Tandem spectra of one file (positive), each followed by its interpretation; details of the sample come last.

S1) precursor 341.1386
86.9381 3
137.0594 23 C8H9O2+
175.0751 10 C11H11O2+ (loss of C9H10O3)
179.0339 100 C9H7O4+ (loss of C11H14O)
187.0752 6 C12H11O2+ (loss of C8H10O3)
199.0748 5 C13H11O2+ (loss of C7H10O3)
205.0812 3
219.0808 6
231.0814 4
237.0906 4 C16H13O2+ (loss of C4H8O3)
248.0836 4
251.1068 11
259.0760 4
263.1075 4
273.0952 3
279.1027 5
Annotation: C20H21O5+; most likely C20H20O5 as [M+H]+. No structure assigned. Retention time: 6.9 min.

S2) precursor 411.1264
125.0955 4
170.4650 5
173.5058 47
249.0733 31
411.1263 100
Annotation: Composition C17H24NaO10+; not identified further. A better scan would help confirm this. Retention time: 6.9 min.

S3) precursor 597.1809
90.5939 5
93.2773 5
114.4966 5
121.0280 100 C7H5O2+
148.5154 10
173.5163 12
255.0652 7
260.4155 5
273.0760 14
Annotation: Ion formula probably C27H33O15+. Retention time: 6.5 min.

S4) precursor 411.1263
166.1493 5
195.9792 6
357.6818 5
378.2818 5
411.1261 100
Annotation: Ion formula probably C17H24NaO10+. A better scan would help confirm this. Retention time: 7.0 min.

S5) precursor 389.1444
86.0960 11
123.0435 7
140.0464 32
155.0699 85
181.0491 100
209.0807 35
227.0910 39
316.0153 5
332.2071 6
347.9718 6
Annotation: Mass differences fit C6H10O5 to 227.0910, C6H12O6 to 209.0807. Fragments with one fitting formula: 155.0699 C8H11O3+, 123.0435 C7H7O2+, 86.0960 C5H12N+. Formula: undetermined. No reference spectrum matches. Retention time: 7.0 min.

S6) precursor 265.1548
82.8851 4
120.0803 100 C8H10N+ (loss of C6H11NO3)
131.0484 5 C9H7O+ (loss of C5H14N2O2)
138.9232 4
147.0983 5
147.8345 4
152.9009 4
166.0859 15 C9H12NO2+ (loss of C5H9NO)
215.0194 5
Annotation: [M+H]+ of C14H20N2O3; a weak lead is 2-(5-aminopentanoylamino)-3-phenylpropanoic acid, NCCCCC(=O)NC(Cc1ccccc1)C(=O)O or something close to it. Class: Carboxylic acids and derivatives. Retention time: 7.2 min.
Possible structures for C14H20N2O3 [M+H]+ (probability): 2-(5-aminopentanoylamino)-3-phenylpropanoic acid, NCCCCC(=O)NC(Cc1ccccc1)C(=O)O, p=0.23; 2-(4-aminopentanoylamino)-3-phenylpropanoic acid, CC(N)CCC(=O)NC(Cc1ccccc1)C(=O)O, p=0.11; 2-[(4-amino-2-methylbutanoyl)amino]-3-phenylpropanoic acid, CC(CCN)C(=O)NC(Cc1ccccc1)C(=O)O, p=0.04; other, p=0.62

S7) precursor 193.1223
107.0488 21 C7H7O+ (loss of C5H10O)
135.0436 100 C8H7O2+ (loss of C4H10)
159.1530 5
164.1404 5
Annotation: C12H17O2+; most likely C12H16O2 as [M+H]+. No structure assigned. Retention time: 6.9 min.
Possible structures for C12H16O2 [M+H]+ (probability): Benzyl isovalerate, CC(C)CC(=O)OCc1ccccc1, p=0.33; other, p=0.67

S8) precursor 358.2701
96.0803 6 C6H10N+
114.0909 53 C6H12NO+ (*C(=O)CCCCCN)
132.1014 15 C6H14NO2+ (*NCCCCCC(=O)O)
209.1648 18 C12H21N2O+ (loss of C6H15NO3)
227.1751 31 C12H23N2O2+ (*C(=O)CCCCCNC(=O)CCCCCN)
228.1594 100 C12H22NO3+ (*CCCCCC(=O)NCCCCCC(=O)O)
245.1858 39 C12H25N2O3+ (*NCCCCCC(=O)NCCCCCC(=O)O)
283.7601 2
322.2490 6
340.2598 23
341.2438 25
358.2707 16 precursor
Annotation: [M+H]+ of C18H35N3O4, probably 6-[6-(6-aminohexanoylamino)hexanoylamino]hexanoic acid, NCCCCCC(=O)NCCCCCC(=O)NCCCCCC(=O)O. Retention time: 6.6 min.
Possible structures for C18H35N3O4 [M+H]+ (probability): 6-[6-(6-aminohexanoylamino)hexanoylamino]hexanoic acid, NCCCCCC(=O)NCCCCCC(=O)NCCCCCC(=O)O, p=0.71; other, p=0.29

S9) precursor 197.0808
108.0201 2
110.0359 3
111.0434 2
141.0538 7 C7H9O3+ (loss of C3H4O)
149.0596 3
151.0388 100 C8H7O3+ (loss of C2H6O)
151.0504 15
179.0340 5
Annotation: Tentatively beta-Hydroxypropiovanillone, COc1cc(C(=O)CCO)ccc1O (C10H12O4, [M+H]+). Class: Organooxygen compounds. Retention time: 6.6 min.
Possible structures for C10H12O4 [M+H]+ (probability): beta-Hydroxypropiovanillone, COc1cc(C(=O)CCO)ccc1O, p=0.56; Ethyl vanillate, CCOC(=O)c1ccc(O)c(OC)c1, p=0.04; other, p=0.40

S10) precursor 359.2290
83.0600 17 C4H7N2+
84.0439 12 C4H6NO+
86.0959 36 C5H12N+
101.0706 10 C4H9N2O+
129.0658 7 C5H9N2O2+
132.1013 20 C6H14NO2+
138.0917 8 C8H12NO+
142.8923 5
155.1172 18 C8H15N2O+
182.1284 100 C9H16N3O+ (loss of C7H15NO4)
183.1123 97 C9H15N2O2+ (loss of C7H16N2O3)
196.1447 6
197.1286 14 C10H17N2O2+ (loss of C6H14N2O3)
200.1388 26 C9H18N3O2+ (loss of C7H13NO3)
228.1331 8 C10H18N3O3+ (loss of C6H13NO2)
293.2383 6
Annotation: [M+H]+ of C16H30N4O5; a weak lead is Gln-Val-Leu, CC(C)CC(NC(=O)C(NC(=O)C(N)CCC(N)=O)C(C)C)C(=O)O or something close to it. Retention time: 6.9 min.
Possible structures for C16H30N4O5 [M+H]+ (probability): Gln-Val-Leu, CC(C)CC(NC(=O)C(NC(=O)C(N)CCC(N)=O)C(C)C)C(=O)O, p=0.37; Gln-Val-Ile, CCC(C)C(NC(=O)C(NC(=O)C(N)CCC(N)=O)C(C)C)C(=O)O, p=0.11; other, p=0.52

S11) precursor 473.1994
273.0946 6
285.7776 3
311.1450 12 C14H24NaO6+ (loss of C6H10O5)
335.8253 3
429.2091 8 C19H34NaO9+ (loss of CO2)
447.4688 3
473.1986 100 precursor
Annotation: C20H34NaO11+; most likely C20H34O11 as [M+Na]+. No structure assigned. Retention time: 7.1 min.

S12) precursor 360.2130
82.9961 4
84.0440 12 C4H6NO+
86.0960 44 C5H12N+
102.0546 15 C4H8NO2+
132.1013 18 C6H14NO2+
138.0908 14 C8H12NO+
155.1177 6 C8H15N2O+
156.1017 22 C8H14NO2+
169.1333 5 C9H17N2O+ (loss of C7H13NO5)
182.2348 4
183.1124 100 C9H15N2O2+ (loss of C7H15NO4)
197.1291 8
201.1230 80 C9H17N2O3+ (loss of C7H13NO3)
215.1387 8 C10H19N2O3+ (loss of C6H11NO3)
231.1704 7 C11H23N2O3+ (loss of C5H7NO3)
Annotation: [M+H]+ of C16H29N3O6; a weak lead is Glu-Val-Leu, CC(C)CC(NC(=O)C(NC(=O)C(N)CCC(=O)O)C(C)C)C(=O)O or something close to it. Retention time: 7.2 min.
Possible structures for C16H29N3O6 [M+H]+ (probability): Glu-Val-Leu, CC(C)CC(NC(=O)C(NC(=O)C(N)CCC(=O)O)C(C)C)C(=O)O, p=0.32; Glu-Val-Ile, CCC(C)C(NC(=O)C(NC(=O)C(N)CCC(=O)O)C(C)C)C(=O)O, p=0.11; other, p=0.57

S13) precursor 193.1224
82.9333 7
106.0731 6
107.0487 23 C7H7O+ (loss of C5H10O)
135.0437 100 C8H7O2+ (loss of C4H10)
148.0293 5
174.8658 6
181.0418 5
Annotation: C12H17O2+; most likely C12H16O2 as [M+H]+. No structure assigned. Retention time: 6.4 min.
Possible structures for C12H16O2 [M+H]+ (probability): Benzyl isovalerate, CC(C)CC(=O)OCc1ccccc1, p=0.13; other, p=0.87

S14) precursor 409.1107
95.9323 4
180.9794 4
201.0517 14 C10H10NaO3+
229.0468 100 C11H10NaO4+ (loss of C6H12O6)
247.0576 39 C11H12NaO5+ (loss of C6H10O5)
251.0914 4 C13H15O5+ (loss of C4H7NaO5)
347.8759 5
409.1122 11 precursor
Annotation: Ion formula probably C17H22NaO10+. Retention time: 6.5 min.

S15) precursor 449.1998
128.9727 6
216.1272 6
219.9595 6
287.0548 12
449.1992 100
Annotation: Ion formula probably C18H34NaO11+. This ion alone may not settle the call. Retention time: 6.3 min.

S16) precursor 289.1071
82.7348 5
125.8774 6
144.3452 6
146.4070 5
149.0595 16 C9H9O2+ (loss of C7H8O3)
153.0543 100 C8H9O3+ (loss of C8H8O2)
173.5079 50
201.3556 5
264.6805 5
Annotation: C16H17O5+; most likely C16H16O5 as [M+H]+. No structure assigned. Retention time: 6.2 min.

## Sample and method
Organism: Sorghum bicolor
Instrument: Orbitrap Fusion
Preparation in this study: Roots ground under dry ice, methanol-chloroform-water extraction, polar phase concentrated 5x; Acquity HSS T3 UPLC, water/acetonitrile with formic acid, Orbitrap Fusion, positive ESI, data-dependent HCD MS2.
Strain: accession PI56
Method: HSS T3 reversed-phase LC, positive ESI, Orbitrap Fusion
Material: root
Title: Sorghum Root Metabolomics
